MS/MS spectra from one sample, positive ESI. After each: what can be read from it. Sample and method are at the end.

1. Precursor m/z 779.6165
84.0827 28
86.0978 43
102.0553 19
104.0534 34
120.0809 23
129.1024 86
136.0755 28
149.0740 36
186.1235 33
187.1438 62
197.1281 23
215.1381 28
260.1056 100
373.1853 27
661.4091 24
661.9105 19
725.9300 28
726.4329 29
Low-mass fragments fit 120.0809 C8H10N+, 102.0553 C4H8NO2+. Often a marker: 120.0809 (phenylalanine immonium); isomers are possible. RT 3.9 min.

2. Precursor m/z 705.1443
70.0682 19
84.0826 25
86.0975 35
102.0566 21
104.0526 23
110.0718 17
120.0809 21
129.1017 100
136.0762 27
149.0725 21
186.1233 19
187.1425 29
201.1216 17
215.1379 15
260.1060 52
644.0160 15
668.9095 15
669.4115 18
Low-mass fragments fit 136.0762 C8H10NO+, 120.0809 C8H10N+, 86.0975 C5H12N+. Often a marker: 136.0762 (tyrosine immonium), 120.0809 (phenylalanine immonium), 86.0975 (leucine or isoleucine immonium); isomers are possible. RT 3.9 min.

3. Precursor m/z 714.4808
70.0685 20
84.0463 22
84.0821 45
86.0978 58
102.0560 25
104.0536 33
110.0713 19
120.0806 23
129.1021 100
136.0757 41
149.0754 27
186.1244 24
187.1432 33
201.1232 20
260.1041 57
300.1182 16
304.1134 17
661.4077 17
Low-mass fragments fit 120.0806 C8H10N+, 102.0560 C4H8NO2+. Often a marker: 120.0806 (phenylalanine immonium); isomers are possible. RT 3.9 min.

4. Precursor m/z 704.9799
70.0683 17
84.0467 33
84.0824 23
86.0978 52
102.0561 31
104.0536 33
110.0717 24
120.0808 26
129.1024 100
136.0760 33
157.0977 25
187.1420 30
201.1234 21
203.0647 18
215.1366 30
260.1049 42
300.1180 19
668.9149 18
Low-mass fragments fit 120.0808 C8H10N+. Often a marker: 120.0808 (phenylalanine immonium); isomers are possible. RT 3.9 min.

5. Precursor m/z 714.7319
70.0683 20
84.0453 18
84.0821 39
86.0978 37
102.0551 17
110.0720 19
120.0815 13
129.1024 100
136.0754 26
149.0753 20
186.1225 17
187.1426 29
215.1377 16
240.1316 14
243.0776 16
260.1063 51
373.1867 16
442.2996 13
Low-mass fragments fit 120.0815 C8H10N+, 102.0551 C4H8NO2+, 84.0453 C4H6NO+. Often a marker: 84.0453 (glutamate or glutamine fragment); isomers are possible. RT 4.0 min.

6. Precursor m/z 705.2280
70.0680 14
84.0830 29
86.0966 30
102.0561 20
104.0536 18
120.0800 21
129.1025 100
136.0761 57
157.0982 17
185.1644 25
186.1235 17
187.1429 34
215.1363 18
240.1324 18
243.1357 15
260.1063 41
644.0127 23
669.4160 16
Low-mass fragments fit 136.0761 C8H10NO+, 86.0966 C5H12N+. Often a marker: 136.0761 (tyrosine immonium), 86.0966 (leucine or isoleucine immonium); isomers are possible. RT 4.0 min.

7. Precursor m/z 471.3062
81.0712 9
84.0823 5
102.0923 100 C5H12NO+
103.0940 6
121.1024 5
123.1172 36 C9H15+
124.1171 3
128.1071 12 C7H14NO+
170.1176 5 C9H16NO2+
184.1681 6
202.1046 5
349.1700 3
424.3052 3
471.3053 46 C24H43N2O7+ (precursor)
C24H43N2O7+; most likely C24H42N2O7 as [M+H]+. No structure assigned. RT 4.7 min.

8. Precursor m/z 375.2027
135.0656 13
162.0871 2
202.1041 2
245.1250 2 C12H18N2NaO2+
313.2030 2
331.2133 2 C21H28N2Na+ (CO2 lost)
373.1901 7
375.2031 100 C22H28N2NaO2+ (precursor)
Best ion formula, uncertain: C22H28N2NaO2+. This ion alone may not settle the call. RT 4.7 min.

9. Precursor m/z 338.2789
116.0712 4 C5H10NO2+
123.1156 2
125.1068 4 C7H13N2+
140.0699 2 C7H10NO2+
142.0856 4 C7H12NO2+
153.1268 3 C10H17O+
154.1332 6 C8H16N3+
166.1315 7
167.1386 2
208.1391 2
226.1538 46 C11H20N3O2+
227.1580 9
331.2137 2
338.2794 100 C19H36N3O2+ (precursor)
Best ion formula, uncertain: C19H36N3O2+. RT 5.0 min.

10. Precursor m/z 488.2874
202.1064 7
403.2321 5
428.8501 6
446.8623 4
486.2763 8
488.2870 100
Best ion formula, uncertain: C28H39N3NaO3+. This scan alone may not settle the call. RT 5.0 min.

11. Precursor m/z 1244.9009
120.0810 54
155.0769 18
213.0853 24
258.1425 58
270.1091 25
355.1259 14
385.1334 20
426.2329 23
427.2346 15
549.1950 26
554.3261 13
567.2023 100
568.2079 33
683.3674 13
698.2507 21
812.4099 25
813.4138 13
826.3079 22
Low-mass fragments fit 120.0810 C8H10N+. Often a marker: 120.0810 (phenylalanine immonium); isomers are possible. RT 5.1 min.

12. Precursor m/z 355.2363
86.0583 6
98.0609 41 C5H8NO+
112.0767 6 C6H10NO+
119.0840 11
124.0754 84 C7H10NO+
125.0794 11
129.0687 19
131.0851 6 C10H11+
143.0852 15 C11H11+
145.1023 6 C11H13+
156.0931 18 C12H12+•
157.1006 34 C12H13+
159.1165 82 C12H15+
160.1209 6
185.1319 100 C14H17+
186.1365 7
270.1879 17
355.2355 14 C22H31N2O2+ (precursor)
Best ion formula, uncertain: C22H31N2O2+. RT 5.1 min.

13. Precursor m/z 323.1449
102.0932 3
127.0744 5 C7H11O2+
139.0726 7 C6H12NaO2+
209.1502 100 C11H22NaO2+
210.1525 8
251.1349 4
321.2727 11
323.1447 34 C15H24NaO6+ (precursor)
Best ion formula, uncertain: C15H24NaO6+. This scan alone may not settle the call. RT 5.4 min.

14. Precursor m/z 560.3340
104.1077 30 C5H14NO+
124.9955 4
184.0728 100
185.0757 9
258.1111 6
288.9179 5
321.2756 6
542.3259 21 C28H49NO7P+ (H2O lost)
543.3217 10
C28H51NO8P+; most likely C28H50NO8P as [M+H]+. No structure assigned. Likely class: Glycerophospholipids. RT 5.4 min.

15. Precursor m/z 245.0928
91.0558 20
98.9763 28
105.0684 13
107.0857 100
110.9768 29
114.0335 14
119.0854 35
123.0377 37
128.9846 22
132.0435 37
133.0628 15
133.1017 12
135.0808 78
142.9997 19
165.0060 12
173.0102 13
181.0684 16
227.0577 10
Low-mass fragments fit 133.1017 C10H13+, 119.0854 C9H11+, 107.0857 C8H11+. RT 5.7 min.

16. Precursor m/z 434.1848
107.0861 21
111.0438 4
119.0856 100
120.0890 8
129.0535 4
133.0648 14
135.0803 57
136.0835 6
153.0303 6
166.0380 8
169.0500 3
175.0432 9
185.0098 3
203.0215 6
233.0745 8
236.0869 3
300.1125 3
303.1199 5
Low-mass fragments fit 119.0856 C9H11+, 107.0861 C8H11+. RT 5.7 min.

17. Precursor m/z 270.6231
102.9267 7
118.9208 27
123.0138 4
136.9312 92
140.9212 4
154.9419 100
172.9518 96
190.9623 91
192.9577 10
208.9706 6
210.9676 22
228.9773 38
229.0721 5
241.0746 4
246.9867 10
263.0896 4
Reads as inorganic or metal-containing ion. RT 6.2 min.

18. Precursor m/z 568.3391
86.0979 8
93.0702 3
104.1080 21 C5H14NO+
123.1184 4
125.0002 6 C2H6O4P+
131.0818 3
146.9801 10
173.0193 5
184.0724 100
185.0753 5
313.2745 8 C19H37O3+
385.2683 11
507.2484 28
508.2513 7
509.2081 3
550.3260 4 C30H49NO6P+ (H2O lost)
566.3192 8
568.3419 16 C30H51NO7P+ (precursor)
Probably LPC 22:6, C30H50NO7P, as [M+H]+. RT 6.3 min.

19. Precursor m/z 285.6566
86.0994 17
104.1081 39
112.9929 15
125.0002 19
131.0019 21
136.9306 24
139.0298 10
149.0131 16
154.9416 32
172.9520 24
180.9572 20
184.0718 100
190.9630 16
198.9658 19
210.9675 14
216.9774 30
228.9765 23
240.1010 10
Reads as inorganic or metal-containing ion. This scan alone may not settle the call. RT 6.4 min.

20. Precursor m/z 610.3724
104.1080 6 C5H14NO+
125.0024 4
184.0728 100
185.0747 9
317.2065 17
485.2659 5
507.2122 6
525.2203 4
544.3275 4 C24H51NO10P+ (C5H6 lost)
608.3897 11
610.3738 7 C29H57NO10P+ (precursor)
A weak lead: PC 21:1;O2, C29H56NO10P, [M+H]+. RT 6.6 min.

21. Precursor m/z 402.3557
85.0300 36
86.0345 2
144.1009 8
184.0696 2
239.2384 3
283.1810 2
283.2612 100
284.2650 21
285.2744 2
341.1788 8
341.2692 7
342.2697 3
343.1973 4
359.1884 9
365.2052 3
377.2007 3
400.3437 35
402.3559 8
Ion formula C23H48NO4+; adduct and structure open. This scan alone may not settle the call. RT 6.8 min.

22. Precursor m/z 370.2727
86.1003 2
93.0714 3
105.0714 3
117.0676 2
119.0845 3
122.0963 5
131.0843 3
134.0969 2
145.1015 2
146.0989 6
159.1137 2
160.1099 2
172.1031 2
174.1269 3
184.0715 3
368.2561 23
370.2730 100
Best ion formula, uncertain: C24H36NO2+. This scan alone may not settle the call. RT 6.8 min.

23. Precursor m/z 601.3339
85.1023 1
98.9851 4
109.1013 1
155.0098 15 C3H8O5P+
173.0195 4
184.0742 1
261.0347 3
267.2668 3
317.0602 2
335.0727 4
341.3040 100 C21H41O3+
342.3077 24
343.3109 3
421.2678 1
429.3228 1
Probably LPI 18:0, C27H53O12P, as [M+H]+. RT 6.9 min.

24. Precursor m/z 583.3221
81.0743 7
95.0887 5
98.9839 15 H4O4P+
109.1018 3
143.0695 5 C7H11O3+
155.0099 100 C3H8O5P+
184.0739 12
195.0008 3
217.1059 11 C10H17O5+
267.2623 10
317.0634 8 C9H18O10P+
341.3061 33 C21H41O3+
342.3093 9
421.2717 3
439.3452 4
558.0137 6
Probably LPI 18:0, C27H53O12P, as [M+H-H2O]+. RT 6.9 min.

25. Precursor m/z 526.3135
86.0981 2
88.0409 4
98.9847 4
106.0501 2
125.0000 4 C2H6O4P+
155.0097 7 C3H8O5P+
173.0198 5
184.0726 100
185.0752 5
267.2676 2
341.3040 42 C21H41O3+
342.3080 10
343.3108 1
354.2994 5 C21H40NO3+
355.3041 2
524.3680 1
A weak lead: LPS 18:0, C24H48NO9P, [M+H]+. RT 6.9 min.

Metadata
Organism or sample type: Mus musculus
Instrument: impact
Preparation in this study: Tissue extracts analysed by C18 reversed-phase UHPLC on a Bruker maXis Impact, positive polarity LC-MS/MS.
Material: uterus
Method: C18 RP-UHPLC positive maXis Impact
